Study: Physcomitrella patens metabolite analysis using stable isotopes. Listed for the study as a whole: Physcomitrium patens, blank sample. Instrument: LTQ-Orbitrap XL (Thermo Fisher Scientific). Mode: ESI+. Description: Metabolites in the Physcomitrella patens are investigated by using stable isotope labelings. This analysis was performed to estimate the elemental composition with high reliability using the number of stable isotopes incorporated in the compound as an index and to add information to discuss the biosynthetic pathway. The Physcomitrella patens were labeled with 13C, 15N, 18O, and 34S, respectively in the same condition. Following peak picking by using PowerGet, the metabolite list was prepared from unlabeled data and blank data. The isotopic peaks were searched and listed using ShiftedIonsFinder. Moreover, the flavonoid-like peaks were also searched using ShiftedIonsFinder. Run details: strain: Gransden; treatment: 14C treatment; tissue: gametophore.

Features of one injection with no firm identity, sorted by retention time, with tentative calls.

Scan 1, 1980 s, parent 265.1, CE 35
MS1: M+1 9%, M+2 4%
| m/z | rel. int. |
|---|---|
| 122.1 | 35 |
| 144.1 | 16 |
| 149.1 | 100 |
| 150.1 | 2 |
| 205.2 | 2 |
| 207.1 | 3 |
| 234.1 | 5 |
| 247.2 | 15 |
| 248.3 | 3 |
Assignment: [M]+ of C12H17N4OS; best candidate, uncertain: Thiamine, Cc1ncc(C[n+]2csc(CCO)c2C)c(N)n1. This spectrum alone may not be enough to confirm it. Estimated probability 0.53.
Possible structures for C12H17N4OS [M]+ (probability): Thiamine, Cc1ncc(C[n+]2csc(CCO)c2C)c(N)n1: 0.53; other: 0.47

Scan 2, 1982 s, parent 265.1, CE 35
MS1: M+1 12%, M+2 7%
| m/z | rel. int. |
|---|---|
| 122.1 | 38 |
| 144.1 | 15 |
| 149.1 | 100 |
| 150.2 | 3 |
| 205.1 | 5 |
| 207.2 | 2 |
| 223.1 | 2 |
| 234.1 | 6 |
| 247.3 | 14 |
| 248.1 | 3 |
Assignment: [M]+ of C12H17N4OS; best candidate, uncertain: Thiamine, Cc1ncc(C[n+]2csc(CCO)c2C)c(N)n1. This spectrum alone may not be enough to confirm it. Estimated probability 0.53.
Possible structures for C12H17N4OS [M]+ (probability): Thiamine, Cc1ncc(C[n+]2csc(CCO)c2C)c(N)n1: 0.53; other: 0.47

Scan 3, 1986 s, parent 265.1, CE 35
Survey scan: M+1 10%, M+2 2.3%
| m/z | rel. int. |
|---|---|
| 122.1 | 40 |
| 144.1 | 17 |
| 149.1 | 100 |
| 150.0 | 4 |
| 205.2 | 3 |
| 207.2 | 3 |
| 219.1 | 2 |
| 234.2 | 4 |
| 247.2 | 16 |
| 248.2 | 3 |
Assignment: Tentative composition C12H17N4OS+. This spectrum alone may not be enough to confirm it. Estimated probability 0.68.
Possible structures for C12H17N4OS [M]+ (probability): Thiamine, Cc1ncc(C[n+]2csc(CCO)c2C)c(N)n1: 0.50; other: 0.50

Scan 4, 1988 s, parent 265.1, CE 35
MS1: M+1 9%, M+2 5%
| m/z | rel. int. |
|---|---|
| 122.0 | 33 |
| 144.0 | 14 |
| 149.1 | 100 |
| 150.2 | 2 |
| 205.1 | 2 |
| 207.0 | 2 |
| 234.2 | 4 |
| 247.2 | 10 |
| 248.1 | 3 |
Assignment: Tentative composition C12H17N4OS+. This spectrum alone may not be enough to confirm it.

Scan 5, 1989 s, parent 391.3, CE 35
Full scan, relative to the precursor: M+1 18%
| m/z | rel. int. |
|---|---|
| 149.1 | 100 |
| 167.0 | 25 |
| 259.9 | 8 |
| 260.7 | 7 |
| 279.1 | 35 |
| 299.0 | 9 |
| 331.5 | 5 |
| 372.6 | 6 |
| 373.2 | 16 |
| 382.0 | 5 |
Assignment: Tentative composition C24H39O4+. This spectrum alone may not be enough to confirm it.

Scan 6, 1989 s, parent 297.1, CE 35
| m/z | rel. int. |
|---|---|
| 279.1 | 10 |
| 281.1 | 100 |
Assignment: Reads as siloxane background ion. A better scan would help confirm this. Estimated probability 0.93.

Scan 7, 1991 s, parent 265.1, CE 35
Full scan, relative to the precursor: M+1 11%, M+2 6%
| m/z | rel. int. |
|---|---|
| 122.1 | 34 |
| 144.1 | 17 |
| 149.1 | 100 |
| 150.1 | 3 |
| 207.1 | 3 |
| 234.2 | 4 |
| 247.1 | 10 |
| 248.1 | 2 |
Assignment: Tentative composition C12H17N4OS+. This spectrum alone may not be enough to confirm it.

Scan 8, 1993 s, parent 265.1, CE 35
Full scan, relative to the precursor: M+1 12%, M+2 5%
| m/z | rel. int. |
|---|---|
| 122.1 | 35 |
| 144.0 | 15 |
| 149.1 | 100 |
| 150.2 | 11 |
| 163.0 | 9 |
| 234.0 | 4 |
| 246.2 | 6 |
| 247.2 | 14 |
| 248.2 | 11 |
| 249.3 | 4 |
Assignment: Tentative composition C12H17N4OS+. This spectrum alone may not be enough to confirm it.

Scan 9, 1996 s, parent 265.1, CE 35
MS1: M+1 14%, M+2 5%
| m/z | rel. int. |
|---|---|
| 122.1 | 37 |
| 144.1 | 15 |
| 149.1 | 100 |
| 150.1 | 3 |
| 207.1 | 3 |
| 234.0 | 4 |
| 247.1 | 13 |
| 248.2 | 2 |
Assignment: Tentative composition C12H17N4OS+. This spectrum alone may not be enough to confirm it.

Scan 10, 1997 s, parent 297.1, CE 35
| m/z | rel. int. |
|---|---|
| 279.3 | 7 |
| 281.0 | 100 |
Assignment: Reads as siloxane background ion. A better scan would help confirm this. Estimated probability 0.93.

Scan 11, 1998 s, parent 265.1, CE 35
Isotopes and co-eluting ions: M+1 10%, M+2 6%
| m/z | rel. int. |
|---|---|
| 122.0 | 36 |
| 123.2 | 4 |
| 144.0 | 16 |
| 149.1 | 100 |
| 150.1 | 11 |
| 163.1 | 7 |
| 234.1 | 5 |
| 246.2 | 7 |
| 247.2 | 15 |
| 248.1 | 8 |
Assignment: Tentative composition C12H17N4OS+. This spectrum alone may not be enough to confirm it.

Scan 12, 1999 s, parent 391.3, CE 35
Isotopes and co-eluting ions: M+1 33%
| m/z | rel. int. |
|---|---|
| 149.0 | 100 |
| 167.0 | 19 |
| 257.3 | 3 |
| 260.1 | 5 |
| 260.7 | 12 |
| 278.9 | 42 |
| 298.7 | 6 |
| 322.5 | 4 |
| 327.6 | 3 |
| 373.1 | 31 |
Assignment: Tentative composition C24H39O4+. This spectrum alone may not be enough to confirm it.

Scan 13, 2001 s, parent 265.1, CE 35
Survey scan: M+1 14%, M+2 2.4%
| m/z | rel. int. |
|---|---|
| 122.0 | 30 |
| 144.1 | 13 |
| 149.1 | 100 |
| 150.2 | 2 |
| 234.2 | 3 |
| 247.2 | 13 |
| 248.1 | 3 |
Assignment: Tentative composition C12H17N4OS+. This spectrum alone may not be enough to confirm it. Estimated probability 0.68.
Possible structures for C12H17N4OS [M]+ (probability): Thiamine, Cc1ncc(C[n+]2csc(CCO)c2C)c(N)n1: 0.50; other: 0.50

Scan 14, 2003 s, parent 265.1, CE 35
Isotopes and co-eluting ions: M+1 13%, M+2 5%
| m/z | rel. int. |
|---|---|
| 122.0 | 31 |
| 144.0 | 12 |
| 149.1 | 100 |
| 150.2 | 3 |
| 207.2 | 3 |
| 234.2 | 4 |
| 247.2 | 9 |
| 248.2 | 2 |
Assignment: Tentative composition C12H17N4OS+. This spectrum alone may not be enough to confirm it.

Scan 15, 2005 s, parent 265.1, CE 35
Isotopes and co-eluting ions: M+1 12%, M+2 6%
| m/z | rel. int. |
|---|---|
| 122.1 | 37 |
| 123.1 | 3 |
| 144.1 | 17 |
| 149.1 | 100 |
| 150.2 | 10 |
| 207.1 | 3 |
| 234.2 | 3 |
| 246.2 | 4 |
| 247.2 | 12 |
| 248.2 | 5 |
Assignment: Tentative composition C12H17N4OS+. This spectrum alone may not be enough to confirm it.

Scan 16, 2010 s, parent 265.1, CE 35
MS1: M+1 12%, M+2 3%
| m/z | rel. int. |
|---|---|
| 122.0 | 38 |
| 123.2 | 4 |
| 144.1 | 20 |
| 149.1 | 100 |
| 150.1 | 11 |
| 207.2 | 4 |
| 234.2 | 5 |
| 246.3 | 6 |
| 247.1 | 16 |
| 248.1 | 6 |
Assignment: Tentative composition C12H17N4OS+. This spectrum alone may not be enough to confirm it. Estimated probability 0.54.
Possible structures for C12H17N4OS [M]+ (probability): Thiamine, Cc1ncc(C[n+]2csc(CCO)c2C)c(N)n1: 0.40; other: 0.60

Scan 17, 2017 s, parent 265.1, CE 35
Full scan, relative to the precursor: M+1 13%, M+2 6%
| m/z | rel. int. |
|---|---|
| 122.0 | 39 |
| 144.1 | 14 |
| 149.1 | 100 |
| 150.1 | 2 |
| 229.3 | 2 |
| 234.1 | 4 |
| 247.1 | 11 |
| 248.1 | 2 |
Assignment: Tentative composition C12H17N4OS+. This spectrum alone may not be enough to confirm it.

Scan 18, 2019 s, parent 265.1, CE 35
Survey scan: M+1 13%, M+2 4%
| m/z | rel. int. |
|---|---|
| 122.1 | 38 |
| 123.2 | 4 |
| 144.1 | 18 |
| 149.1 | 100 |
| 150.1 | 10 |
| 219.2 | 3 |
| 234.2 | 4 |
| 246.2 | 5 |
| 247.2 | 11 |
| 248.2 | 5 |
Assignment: Tentative composition C12H17N4OS+. This spectrum alone may not be enough to confirm it.

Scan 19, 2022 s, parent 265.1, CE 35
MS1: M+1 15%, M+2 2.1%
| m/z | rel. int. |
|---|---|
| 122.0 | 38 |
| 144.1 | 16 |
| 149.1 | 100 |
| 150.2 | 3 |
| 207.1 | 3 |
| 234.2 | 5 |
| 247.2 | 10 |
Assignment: Tentative composition C12H17N4OS+. This spectrum alone may not be enough to confirm it.

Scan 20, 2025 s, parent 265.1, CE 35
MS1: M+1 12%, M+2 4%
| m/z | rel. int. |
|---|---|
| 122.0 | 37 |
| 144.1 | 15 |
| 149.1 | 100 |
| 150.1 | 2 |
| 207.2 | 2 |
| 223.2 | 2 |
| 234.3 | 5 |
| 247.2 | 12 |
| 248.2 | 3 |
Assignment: [M]+ of C12H17N4OS; best candidate, uncertain: Thiamine, Cc1ncc(C[n+]2csc(CCO)c2C)c(N)n1. This spectrum alone may not be enough to confirm it. Estimated probability 0.51.
Possible structures for C12H17N4OS [M]+ (probability): Thiamine, Cc1ncc(C[n+]2csc(CCO)c2C)c(N)n1: 0.51; other: 0.49

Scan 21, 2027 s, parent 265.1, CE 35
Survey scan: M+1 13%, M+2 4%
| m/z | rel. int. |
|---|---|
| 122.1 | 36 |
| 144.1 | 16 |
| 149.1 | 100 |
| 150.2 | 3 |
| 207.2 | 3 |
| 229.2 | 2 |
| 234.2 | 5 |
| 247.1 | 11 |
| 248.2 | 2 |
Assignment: Tentative composition C12H17N4OS+. This spectrum alone may not be enough to confirm it.

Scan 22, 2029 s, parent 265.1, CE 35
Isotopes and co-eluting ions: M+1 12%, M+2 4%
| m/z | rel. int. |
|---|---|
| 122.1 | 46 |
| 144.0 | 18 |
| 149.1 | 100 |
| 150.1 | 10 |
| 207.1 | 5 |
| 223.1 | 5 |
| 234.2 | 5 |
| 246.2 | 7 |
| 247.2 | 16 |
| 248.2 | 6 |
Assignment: Tentative composition C12H17N4OS+. This spectrum alone may not be enough to confirm it.

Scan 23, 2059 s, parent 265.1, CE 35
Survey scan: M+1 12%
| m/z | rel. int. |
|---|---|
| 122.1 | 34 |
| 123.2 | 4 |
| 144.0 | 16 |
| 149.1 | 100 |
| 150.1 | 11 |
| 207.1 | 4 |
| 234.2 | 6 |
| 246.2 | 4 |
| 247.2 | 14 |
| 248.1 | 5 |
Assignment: Tentative composition C12H17N4OS+. This spectrum alone may not be enough to confirm it.

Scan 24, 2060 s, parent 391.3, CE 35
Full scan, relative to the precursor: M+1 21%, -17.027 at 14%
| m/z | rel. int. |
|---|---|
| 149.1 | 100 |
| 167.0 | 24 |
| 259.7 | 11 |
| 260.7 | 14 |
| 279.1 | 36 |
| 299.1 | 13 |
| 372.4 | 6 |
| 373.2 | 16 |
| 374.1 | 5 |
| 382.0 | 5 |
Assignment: Tentative composition C24H39O4+. This spectrum alone may not be enough to confirm it.

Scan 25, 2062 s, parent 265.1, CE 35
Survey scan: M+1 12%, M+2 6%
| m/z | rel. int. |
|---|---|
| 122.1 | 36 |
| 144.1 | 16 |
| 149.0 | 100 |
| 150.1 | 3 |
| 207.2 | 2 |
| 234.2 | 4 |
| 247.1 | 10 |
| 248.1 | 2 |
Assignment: Tentative composition C12H17N4OS+. This spectrum alone may not be enough to confirm it.

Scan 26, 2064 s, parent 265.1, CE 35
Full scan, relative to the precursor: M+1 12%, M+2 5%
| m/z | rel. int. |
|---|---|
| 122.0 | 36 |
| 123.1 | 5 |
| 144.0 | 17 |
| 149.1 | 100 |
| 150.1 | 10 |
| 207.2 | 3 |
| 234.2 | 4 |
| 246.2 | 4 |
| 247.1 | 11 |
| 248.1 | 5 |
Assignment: Tentative composition C12H17N4OS+. This spectrum alone may not be enough to confirm it.

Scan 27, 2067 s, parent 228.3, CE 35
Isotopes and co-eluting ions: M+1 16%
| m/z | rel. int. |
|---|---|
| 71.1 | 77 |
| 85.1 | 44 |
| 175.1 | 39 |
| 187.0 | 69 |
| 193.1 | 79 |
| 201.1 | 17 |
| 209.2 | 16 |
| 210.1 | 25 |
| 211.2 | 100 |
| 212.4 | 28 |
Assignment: Tentative composition C15H34N+. This spectrum alone may not be enough to confirm it.

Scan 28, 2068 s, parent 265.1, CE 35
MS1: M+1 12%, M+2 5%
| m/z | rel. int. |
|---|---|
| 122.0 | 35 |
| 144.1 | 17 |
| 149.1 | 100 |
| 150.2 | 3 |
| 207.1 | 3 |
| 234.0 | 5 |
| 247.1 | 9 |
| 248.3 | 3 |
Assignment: [M]+ of C12H17N4OS; best candidate, uncertain: Thiamine, Cc1ncc(C[n+]2csc(CCO)c2C)c(N)n1. This spectrum alone may not be enough to confirm it. Estimated probability 0.50.
Possible structures for C12H17N4OS [M]+ (probability): Thiamine, Cc1ncc(C[n+]2csc(CCO)c2C)c(N)n1: 0.50; other: 0.50

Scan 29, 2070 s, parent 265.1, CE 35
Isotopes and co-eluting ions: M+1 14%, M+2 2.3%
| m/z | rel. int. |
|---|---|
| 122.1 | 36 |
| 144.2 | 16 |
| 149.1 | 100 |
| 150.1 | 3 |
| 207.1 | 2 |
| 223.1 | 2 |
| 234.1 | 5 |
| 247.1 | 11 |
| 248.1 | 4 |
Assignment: Tentative composition C12H17N4OS+. This spectrum alone may not be enough to confirm it.

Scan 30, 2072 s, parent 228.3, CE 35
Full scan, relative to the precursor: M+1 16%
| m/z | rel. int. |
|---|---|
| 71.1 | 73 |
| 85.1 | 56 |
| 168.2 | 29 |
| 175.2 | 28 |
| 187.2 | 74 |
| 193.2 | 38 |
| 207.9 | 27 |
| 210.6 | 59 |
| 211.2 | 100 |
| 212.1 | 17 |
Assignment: Tentative composition C15H34N+. This spectrum alone may not be enough to confirm it.

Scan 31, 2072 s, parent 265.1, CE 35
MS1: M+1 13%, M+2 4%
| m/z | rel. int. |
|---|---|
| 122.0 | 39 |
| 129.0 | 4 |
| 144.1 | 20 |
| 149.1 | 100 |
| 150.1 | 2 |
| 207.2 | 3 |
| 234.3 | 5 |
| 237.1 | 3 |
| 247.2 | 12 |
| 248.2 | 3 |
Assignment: Tentative composition C12H17N4OS+. This spectrum alone may not be enough to confirm it.

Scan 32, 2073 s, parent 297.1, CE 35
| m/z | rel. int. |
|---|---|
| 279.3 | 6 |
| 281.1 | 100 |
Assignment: Reads as siloxane background ion. A better scan would help confirm this. Estimated probability 0.93.

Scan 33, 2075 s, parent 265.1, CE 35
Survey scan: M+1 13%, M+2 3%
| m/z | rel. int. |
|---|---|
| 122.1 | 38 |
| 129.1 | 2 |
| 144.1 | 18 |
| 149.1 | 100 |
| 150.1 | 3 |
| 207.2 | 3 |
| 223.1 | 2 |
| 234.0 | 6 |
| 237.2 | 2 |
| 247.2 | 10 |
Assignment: Tentative composition C12H17N4OS+. This spectrum alone may not be enough to confirm it. Estimated probability 0.69.
Possible structures for C12H17N4OS [M]+ (probability): Thiamine, Cc1ncc(C[n+]2csc(CCO)c2C)c(N)n1: 0.50; other: 0.50

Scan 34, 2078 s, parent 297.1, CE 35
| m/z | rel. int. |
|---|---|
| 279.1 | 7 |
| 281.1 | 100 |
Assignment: Reads as siloxane background ion. A better scan would help confirm this. Estimated probability 0.93.
